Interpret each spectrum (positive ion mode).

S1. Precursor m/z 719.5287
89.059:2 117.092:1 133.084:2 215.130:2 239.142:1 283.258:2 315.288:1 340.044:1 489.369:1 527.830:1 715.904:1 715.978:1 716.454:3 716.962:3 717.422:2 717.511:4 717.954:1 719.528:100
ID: By mass alone: 89.059 C4H9O2+. Possible markers: 89.059 (polyethylene glycol unit). Formula: undetermined. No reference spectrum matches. RT 7.3 min.

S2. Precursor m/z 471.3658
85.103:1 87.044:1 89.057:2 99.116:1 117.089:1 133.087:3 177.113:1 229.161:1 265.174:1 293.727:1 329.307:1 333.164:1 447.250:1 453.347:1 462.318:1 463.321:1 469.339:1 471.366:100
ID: Tentative composition C27H51O6+. This scan alone may not settle the call. RT 7.3 min.

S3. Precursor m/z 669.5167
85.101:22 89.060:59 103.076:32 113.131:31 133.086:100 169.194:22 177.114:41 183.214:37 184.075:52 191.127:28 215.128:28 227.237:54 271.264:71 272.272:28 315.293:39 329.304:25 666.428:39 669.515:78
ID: By mass alone: 133.086 C6H13O3+, 89.060 C4H9O2+, 85.101 C6H13+. Possible markers: 133.086 (polyethylene glycol unit), 89.060 (polyethylene glycol unit). Formula: undetermined. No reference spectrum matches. RT 7.2 min.

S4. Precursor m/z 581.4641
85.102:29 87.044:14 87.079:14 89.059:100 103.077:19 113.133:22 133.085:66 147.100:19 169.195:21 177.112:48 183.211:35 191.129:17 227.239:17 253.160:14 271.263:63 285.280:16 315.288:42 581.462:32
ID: Tentatively CCCCCCCCCCCCOCC(C)OCC(C)OCC(C)OCCOCCOCCOCCOCCO or a related isomer (C31H64O9, [M+H]+). Class: Organooxygen compounds. (p = 0.50). RT 7.2 min.
Peak formulas, by exact mass: 85.102 = C6H13+; 87.044 = C4H7O2+; 113.133 = C8H17+; 169.195 = C12H25+; 183.211 = C13H27+; 271.263 = C17H35O2+; 315.288 = C19H39O3+; 581.462 = precursor

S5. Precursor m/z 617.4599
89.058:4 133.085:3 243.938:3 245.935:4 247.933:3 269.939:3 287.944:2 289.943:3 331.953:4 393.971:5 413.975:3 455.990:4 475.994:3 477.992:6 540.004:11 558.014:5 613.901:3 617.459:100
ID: Formula: undetermined. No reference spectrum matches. RT 7.1 min.

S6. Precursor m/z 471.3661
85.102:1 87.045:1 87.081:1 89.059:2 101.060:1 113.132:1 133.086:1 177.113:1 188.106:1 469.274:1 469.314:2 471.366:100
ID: Tentative composition C27H51O6+. This scan alone may not settle the call. RT 7.3 min.

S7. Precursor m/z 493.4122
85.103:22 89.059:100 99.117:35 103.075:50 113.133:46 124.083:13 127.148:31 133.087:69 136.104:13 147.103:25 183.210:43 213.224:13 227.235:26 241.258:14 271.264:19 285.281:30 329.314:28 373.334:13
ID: Tentative composition C27H57O7+. This scan alone may not settle the call. RT 7.3 min.

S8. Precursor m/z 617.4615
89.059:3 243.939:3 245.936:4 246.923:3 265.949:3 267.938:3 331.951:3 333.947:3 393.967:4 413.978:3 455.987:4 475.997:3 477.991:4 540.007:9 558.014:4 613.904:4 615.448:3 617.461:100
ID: By mass alone: 89.059 C4H9O2+. Possible markers: 89.059 (polyethylene glycol unit). Formula: undetermined. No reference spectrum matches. RT 7.1 min.

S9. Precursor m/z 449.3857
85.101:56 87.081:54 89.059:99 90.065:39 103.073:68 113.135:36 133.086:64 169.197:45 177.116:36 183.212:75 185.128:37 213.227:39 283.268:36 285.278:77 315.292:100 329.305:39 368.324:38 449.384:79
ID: By mass alone: 133.086 C6H13O3+, 89.059 C4H9O2+, 87.081 C5H11O+, 85.101 C6H13+. Possible markers: 133.086 (polyethylene glycol unit), 89.059 (polyethylene glycol unit). Formula: undetermined. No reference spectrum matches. RT 7.3 min.

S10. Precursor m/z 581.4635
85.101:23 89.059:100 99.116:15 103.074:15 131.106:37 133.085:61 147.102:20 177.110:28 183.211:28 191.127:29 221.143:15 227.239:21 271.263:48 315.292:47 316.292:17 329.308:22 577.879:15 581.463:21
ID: Tentative composition C31H65O9+. This scan alone may not settle the call. (p = 0.78). RT 7.2 min.
Candidates for C31H64O9 [M+H]+, with the chance of each: CCCCCCCCCCCCCCCOCCOCCOCCOCCOCCOCCOCCOCCO, p=0.10; CCCCCCCCCCCCOCC(C)OCC(C)OCC(C)OCCOCCOCCOCCOCCO, p=0.06; CCCCCCCCCCCCOCCOCCOCCOCCOCCOCCOCCOCCOC(C)C, p=0.03; CCCCCCCCCCCCCCOCC(C)OCCOCCOCCOCCOCCOCCOCCO, p=0.03; other, p=0.78
Peak formulas, by exact mass: 85.101 = C6H13+; 99.116 = C7H15+; 103.074 = C5H11O2+; 131.106 = C7H15O2+; 147.102 = C7H15O3+; 183.211 = C13H27+; 191.127 = C9H19O4+; 271.263 = C17H35O2+; 581.463 = precursor

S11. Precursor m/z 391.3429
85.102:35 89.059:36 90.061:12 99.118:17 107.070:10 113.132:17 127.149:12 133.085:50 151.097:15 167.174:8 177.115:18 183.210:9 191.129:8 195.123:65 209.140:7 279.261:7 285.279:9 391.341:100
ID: Ion C22H47O5+, likely [M+H]+ of C22H46O5; structure open. This scan alone may not settle the call. (p = 0.77). RT 7.2 min.
Candidates for C22H46O5 [M+H]+, with the chance of each: 2-[2-[2-(2-tetradecoxyethoxy)ethoxy]ethoxy]ethanol, CCCCCCCCCCCCCCOCCOCCOCCOCCO, p=0.27; 2-[2-[2-(2-tetradecan-6-yloxyethoxy)ethoxy]ethoxy]ethanol, CCCCCCCCC(CCCCC)OCCOCCOCCOCCO, p=0.05; 1-[2-[2-[2-(2-hexoxyethoxy)ethoxy]ethoxy]ethoxy]octane, CCCCCCCCOCCOCCOCCOCCOCCCCCC, p=0.05; 1-[2-[2-[2-(2-heptoxyethoxy)ethoxy]ethoxy]ethoxy]heptane, CCCCCCCOCCOCCOCCOCCOCCCCCCC, p=0.04; 2-[2-[2-(2-tetradecan-4-yloxyethoxy)ethoxy]ethoxy]ethanol, CCCCCCCCCCC(CCC)OCCOCCOCCOCCO, p=0.03; other, p=0.56
Peak formulas, by exact mass: 85.102 = C6H13+; 107.070 = C4H11O3+; 113.132 = C8H17+; 151.097 = C6H15O4+; 183.210 = C13H27+; 195.123 = C8H19O5+; 285.279 = C18H37O2+; 391.341 = precursor

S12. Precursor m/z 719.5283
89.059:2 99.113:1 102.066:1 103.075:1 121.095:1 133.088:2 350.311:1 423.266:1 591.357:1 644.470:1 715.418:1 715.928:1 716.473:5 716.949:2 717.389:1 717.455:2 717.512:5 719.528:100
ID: By mass alone: 103.075 C5H11O2+, 102.066 C3H8N3O+. Formula: undetermined. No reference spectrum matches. RT 7.3 min.

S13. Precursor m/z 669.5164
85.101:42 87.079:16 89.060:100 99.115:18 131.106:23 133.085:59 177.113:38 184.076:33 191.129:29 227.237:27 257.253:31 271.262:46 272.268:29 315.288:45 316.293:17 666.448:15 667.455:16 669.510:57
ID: By mass alone: 131.106 C7H15O2+, 89.060 C4H9O2+, 85.101 C6H13+. Possible markers: 89.060 (polyethylene glycol unit). Formula: undetermined. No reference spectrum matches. RT 7.1 min.

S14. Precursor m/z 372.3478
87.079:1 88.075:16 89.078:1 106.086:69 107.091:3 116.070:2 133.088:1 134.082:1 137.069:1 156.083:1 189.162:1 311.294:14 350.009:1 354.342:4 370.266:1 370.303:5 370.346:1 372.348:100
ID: Tentatively N,N-bis(2-hydroxyethyl)octadecanamide, CCCCCCCCCCCCCCCCCC(=O)N(CCO)CCO or a related isomer (C22H45NO3, [M+H]+). Class: Fatty Acyls. This scan alone may not settle the call. (p = 0.62). RT 7.1 min.
Candidates for C22H45NO3 [M+H]+, with the chance of each: N,N-bis(2-hydroxyethyl)octadecanamide, CCCCCCCCCCCCCCCCCC(=O)N(CCO)CCO, p=0.62; other, p=0.38
Peak formulas, by exact mass: 88.075 = C4H10NO+; 106.086 = C4H12NO2+; 311.294 = C20H39O2+ (loss of C2H7NO)

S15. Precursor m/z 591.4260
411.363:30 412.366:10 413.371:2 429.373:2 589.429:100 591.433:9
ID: Ion C35H59O7+, likely [M+H]+ of C35H58O7; structure open. Much of the strong signal is not assigned to this ion. RT 7.1 min.

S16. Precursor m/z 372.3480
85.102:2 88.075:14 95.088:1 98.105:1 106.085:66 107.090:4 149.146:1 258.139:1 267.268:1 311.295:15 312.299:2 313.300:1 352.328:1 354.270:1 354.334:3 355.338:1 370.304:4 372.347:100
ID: Composition C22H46NO3+; not identified further. Class: Fatty Acyls. This scan alone may not settle the call. (p = 0.95). RT 7.1 min.
Candidates for C22H45NO3 [M+H]+, with the chance of each: N,N-bis(2-hydroxyethyl)octadecanamide, CCCCCCCCCCCCCCCCCC(=O)N(CCO)CCO, p=0.41; other, p=0.59
Peak formulas, by exact mass: 88.075 = C4H10NO+; 106.085 = C4H12NO2+; 311.295 = C20H39O2+ (loss of C2H7NO); 372.347 = precursor

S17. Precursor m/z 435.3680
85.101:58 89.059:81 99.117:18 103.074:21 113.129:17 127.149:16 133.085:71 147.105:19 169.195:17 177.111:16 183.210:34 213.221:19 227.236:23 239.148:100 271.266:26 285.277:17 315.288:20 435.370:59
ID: By mass alone: 169.195 C12H25+, 99.117 C7H15+, 89.059 C4H9O2+, 85.101 C6H13+. Possible markers: 89.059 (polyethylene glycol unit). Formula: undetermined. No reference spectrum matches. RT 7.1 min.

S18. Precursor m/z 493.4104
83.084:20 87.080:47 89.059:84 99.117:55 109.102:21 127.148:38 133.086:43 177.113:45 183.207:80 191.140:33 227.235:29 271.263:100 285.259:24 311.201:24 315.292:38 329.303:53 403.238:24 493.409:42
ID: Tentative composition C27H57O7+. RT 7.3 min.

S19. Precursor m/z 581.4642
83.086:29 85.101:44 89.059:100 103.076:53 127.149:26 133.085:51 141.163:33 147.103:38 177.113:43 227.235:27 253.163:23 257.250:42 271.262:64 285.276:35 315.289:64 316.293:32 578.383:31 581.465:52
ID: By mass alone: 141.163 C10H21+, 127.149 C9H19+, 103.076 C5H11O2+, 89.059 C4H9O2+, 85.101 C6H13+, 83.086 C6H11+. Possible markers: 89.059 (polyethylene glycol unit). Formula: undetermined. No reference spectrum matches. RT 7.2 min.

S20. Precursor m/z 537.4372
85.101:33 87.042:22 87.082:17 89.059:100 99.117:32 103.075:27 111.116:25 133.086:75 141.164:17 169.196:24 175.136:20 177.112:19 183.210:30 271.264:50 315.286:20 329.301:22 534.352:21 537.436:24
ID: Ion C29H61O8+, likely [M+H]+ of C29H60O8; structure open. Class: Organooxygen compounds. (p = 0.92). RT 7.2 min.
Candidates for C29H60O8 [M+H]+, with the chance of each: CCCCCCCCCCCCCOCC(C)OCC(C)OCCOCCOCCOCCOCCO, p=0.11; other, p=0.89
Peak formulas, by exact mass: 85.101 = C6H13+; 99.117 = C7H15+; 103.075 = C5H11O2+; 111.116 = C8H15+; 141.164 = C10H21+; 183.210 = C13H27+; 271.264 = C17H35O2+; 537.436 = precursor

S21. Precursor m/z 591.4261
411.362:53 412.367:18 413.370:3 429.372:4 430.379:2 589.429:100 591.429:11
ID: Ion C35H59O7+, likely [M+H]+ of C35H58O7; structure open. RT 7.0 min.

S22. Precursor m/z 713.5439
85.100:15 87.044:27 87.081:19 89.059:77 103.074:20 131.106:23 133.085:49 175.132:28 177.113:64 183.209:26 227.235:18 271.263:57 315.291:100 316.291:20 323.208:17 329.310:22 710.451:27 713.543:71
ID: By mass alone: 131.106 C7H15O2+, 87.044 C4H7O2+. Formula: undetermined. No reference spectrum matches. RT 7.1 min.

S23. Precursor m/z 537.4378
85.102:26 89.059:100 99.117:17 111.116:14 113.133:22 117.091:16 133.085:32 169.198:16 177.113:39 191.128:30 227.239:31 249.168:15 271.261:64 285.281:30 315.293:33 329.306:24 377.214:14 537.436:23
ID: Tentative composition C29H61O8+. Another ion of the same compound would help confirm this. (p = 0.57). RT 7.3 min.
Peak formulas, by exact mass: 85.102 = C6H13+; 99.117 = C7H15+; 111.116 = C8H15+; 113.133 = C8H17+; 117.091 = C6H13O2+; 191.128 = C9H19O4+; 537.436 = precursor

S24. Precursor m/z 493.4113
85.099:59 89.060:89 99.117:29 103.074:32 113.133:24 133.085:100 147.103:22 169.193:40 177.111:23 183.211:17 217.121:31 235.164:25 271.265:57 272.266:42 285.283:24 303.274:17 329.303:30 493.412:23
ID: Tentative composition C27H57O7+. This scan alone may not settle the call. RT 7.3 min.

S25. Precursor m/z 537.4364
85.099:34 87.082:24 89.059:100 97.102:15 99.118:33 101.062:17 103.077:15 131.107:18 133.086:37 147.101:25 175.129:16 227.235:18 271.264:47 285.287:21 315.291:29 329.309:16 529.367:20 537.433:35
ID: Tentative composition C29H61O8+. Another ion of the same compound would help confirm this. RT 7.2 min.
